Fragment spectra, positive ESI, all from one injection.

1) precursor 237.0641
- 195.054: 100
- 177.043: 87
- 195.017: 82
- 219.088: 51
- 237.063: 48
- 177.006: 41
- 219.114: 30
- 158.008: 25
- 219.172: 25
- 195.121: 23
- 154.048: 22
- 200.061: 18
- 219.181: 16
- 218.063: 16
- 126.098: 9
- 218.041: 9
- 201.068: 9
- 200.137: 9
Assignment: Reads as metal adduct ion. RT 9 s.

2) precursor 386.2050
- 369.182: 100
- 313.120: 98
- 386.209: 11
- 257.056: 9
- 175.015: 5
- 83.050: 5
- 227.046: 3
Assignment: Best ion formula, uncertain: C19H33NO5P+. RT 50 s.

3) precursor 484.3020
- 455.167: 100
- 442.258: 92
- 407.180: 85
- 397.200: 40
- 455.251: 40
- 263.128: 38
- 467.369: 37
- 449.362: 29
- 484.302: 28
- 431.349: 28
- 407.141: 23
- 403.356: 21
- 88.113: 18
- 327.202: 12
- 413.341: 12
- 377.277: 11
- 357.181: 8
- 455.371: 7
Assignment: Precursor loses C3H6 to 442.258. Low-mass fragments fit 88.113 C5H14N+. RT 61 s.

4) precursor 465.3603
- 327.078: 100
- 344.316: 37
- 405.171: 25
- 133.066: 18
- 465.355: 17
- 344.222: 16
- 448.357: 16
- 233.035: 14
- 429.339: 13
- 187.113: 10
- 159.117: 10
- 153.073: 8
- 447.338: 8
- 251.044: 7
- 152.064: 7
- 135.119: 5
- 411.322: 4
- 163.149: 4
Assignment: Precursor loses 2 H2O to 429.339. Low-mass fragments fit 159.117 C12H15+. RT 65 s.

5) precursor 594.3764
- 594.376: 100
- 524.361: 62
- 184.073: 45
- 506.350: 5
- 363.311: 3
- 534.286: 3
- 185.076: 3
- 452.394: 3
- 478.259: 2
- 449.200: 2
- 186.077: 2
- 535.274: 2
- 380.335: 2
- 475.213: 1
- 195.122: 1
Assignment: Composition C29H57NO9P+; not identified further. RT 106 s.

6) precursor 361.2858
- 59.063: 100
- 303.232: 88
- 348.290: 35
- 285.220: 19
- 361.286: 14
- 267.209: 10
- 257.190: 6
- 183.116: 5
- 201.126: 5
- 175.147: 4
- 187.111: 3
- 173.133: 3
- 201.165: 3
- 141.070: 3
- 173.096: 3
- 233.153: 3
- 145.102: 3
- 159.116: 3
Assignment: Best ion formula, uncertain: C22H37N2O2+. This ion alone may not settle the call. Much of the strong signal is not assigned to this ion. RT 122 s.

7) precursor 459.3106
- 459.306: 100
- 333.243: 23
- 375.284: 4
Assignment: Best ion formula, uncertain: C23H48KO6+. This ion alone may not settle the call. RT 129 s.

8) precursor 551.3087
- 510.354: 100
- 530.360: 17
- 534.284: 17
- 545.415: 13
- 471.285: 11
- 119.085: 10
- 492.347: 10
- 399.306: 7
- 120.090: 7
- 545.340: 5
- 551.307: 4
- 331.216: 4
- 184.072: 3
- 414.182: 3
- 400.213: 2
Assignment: Precursor loses NH3 to 534.284. Low-mass fragments fit 119.085 C9H11+. RT 134 s.

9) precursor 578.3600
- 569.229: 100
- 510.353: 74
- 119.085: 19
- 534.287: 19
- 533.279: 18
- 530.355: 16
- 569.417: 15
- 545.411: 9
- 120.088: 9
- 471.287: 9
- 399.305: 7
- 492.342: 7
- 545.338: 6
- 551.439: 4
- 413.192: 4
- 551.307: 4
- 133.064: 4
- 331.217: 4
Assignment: Precursor loses CH4S to 530.355. Low-mass fragments fit 119.085 C9H11+. RT 135 s.

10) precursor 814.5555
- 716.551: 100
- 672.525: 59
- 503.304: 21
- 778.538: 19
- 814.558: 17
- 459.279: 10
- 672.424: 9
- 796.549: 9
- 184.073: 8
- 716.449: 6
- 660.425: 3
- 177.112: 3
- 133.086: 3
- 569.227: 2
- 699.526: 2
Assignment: Precursor loses 2 H2O to 778.538. A weak lead: PS 36:0, C42H82NO10P, [M+Na]+. RT 135 s.

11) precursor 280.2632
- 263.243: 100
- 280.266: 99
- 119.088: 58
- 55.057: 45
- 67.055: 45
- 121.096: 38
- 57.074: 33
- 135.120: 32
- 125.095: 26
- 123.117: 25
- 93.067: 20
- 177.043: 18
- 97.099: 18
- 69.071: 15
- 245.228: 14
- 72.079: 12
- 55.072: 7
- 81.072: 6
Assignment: Composition C18H34NO+; not identified further. Much of the strong signal is not assigned to this ion. RT 136 s.

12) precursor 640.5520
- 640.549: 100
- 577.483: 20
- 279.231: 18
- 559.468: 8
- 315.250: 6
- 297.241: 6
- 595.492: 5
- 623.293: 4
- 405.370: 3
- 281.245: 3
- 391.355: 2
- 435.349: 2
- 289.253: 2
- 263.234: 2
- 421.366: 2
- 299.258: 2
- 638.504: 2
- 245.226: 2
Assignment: Precursor loses C2H7N to 595.492. Candidate ion formulas, none certain: C38H74NO6+ (75% of fragment height). RT 145 s.

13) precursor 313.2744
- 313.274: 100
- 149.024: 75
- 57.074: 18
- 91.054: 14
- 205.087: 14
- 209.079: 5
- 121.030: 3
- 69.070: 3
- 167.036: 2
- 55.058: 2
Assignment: Best ion formula, uncertain: C19H37O3+. Possibly formed in the source. RT 168 s.

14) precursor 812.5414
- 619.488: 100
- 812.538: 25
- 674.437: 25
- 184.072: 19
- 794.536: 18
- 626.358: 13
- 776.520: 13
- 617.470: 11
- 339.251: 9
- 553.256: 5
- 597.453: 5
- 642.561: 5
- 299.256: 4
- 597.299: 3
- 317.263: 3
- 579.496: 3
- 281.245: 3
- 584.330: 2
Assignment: Precursor loses 2 H2O to 776.520. Best ion formula, uncertain: C44H79NO10P+. This scan alone may not settle the call. RT 178 s.

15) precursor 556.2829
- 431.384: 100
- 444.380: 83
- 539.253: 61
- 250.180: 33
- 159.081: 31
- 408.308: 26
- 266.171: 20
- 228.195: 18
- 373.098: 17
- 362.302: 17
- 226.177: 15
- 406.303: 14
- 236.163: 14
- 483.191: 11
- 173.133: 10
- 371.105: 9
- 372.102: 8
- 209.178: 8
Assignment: Low-mass fragments fit 173.133 C13H17+. RT 181 s.

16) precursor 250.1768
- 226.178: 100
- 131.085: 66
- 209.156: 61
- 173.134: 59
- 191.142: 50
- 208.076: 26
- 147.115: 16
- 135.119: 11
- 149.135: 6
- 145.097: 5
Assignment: Composition C13H25NNaO2+; not identified further. This ion alone may not settle the call. RT 186 s.

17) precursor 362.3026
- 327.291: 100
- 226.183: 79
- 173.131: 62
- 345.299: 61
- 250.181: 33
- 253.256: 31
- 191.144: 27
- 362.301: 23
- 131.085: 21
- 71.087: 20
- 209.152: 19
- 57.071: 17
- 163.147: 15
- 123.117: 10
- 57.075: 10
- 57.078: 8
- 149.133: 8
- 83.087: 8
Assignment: Low-mass fragments fit 149.133 C11H17+, 123.117 C9H15+, 71.087 C5H11+, 57.071 C4H9+. RT 186 s.

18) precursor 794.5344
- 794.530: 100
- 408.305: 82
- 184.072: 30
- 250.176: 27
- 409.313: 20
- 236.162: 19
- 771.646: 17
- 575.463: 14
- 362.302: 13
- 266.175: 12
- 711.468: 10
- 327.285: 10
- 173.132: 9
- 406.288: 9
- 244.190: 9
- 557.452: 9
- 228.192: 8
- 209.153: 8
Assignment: Best ion formula, uncertain: C44H77NO9P+. This ion alone may not settle the call. RT 187 s.

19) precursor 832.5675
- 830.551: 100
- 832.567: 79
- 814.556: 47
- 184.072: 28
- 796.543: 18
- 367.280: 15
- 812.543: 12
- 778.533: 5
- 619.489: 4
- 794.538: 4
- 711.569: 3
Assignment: Precursor loses H2O to 814.556, 2 H2O to 796.543. RT 193 s.

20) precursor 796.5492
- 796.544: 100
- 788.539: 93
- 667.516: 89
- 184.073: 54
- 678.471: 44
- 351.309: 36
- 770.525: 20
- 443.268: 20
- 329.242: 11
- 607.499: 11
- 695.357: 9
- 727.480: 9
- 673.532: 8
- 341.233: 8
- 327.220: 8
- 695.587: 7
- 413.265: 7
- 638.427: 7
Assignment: Best ion formula, uncertain: C44H79NO9P+. RT 195 s.

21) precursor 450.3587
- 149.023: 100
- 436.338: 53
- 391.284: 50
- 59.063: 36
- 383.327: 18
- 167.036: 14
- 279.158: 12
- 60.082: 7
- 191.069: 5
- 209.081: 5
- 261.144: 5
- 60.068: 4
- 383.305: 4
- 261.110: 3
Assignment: Precursor loses C3H9N to 391.284. Low-mass fragments fit 60.082 C3H10N+. RT 214 s.

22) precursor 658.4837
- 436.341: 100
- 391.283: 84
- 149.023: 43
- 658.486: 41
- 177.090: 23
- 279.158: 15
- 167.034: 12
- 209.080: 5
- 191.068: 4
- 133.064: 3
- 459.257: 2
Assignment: Candidate ion formulas, none certain: C43H64NO4+ (90% of fragment height). RT 228 s.

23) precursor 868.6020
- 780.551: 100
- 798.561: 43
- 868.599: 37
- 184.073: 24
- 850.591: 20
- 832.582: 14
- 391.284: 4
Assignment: Precursor loses H2O to 850.591, 2 H2O to 832.582. RT 244 s.

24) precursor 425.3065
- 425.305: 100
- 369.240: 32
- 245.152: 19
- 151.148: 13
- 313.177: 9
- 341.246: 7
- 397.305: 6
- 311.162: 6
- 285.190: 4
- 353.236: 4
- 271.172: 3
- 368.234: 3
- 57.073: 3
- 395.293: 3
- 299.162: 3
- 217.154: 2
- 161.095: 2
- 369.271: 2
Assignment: Best ion formula, uncertain: C28H41O3+. RT 258 s.

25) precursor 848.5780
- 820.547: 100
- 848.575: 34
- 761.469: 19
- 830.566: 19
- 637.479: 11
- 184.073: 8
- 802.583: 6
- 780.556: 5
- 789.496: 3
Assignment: Precursor loses H2O to 830.566, C2H4 to 820.547. RT 265 s.

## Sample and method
Species: Homo sapiens
Sample: material: plasma
Data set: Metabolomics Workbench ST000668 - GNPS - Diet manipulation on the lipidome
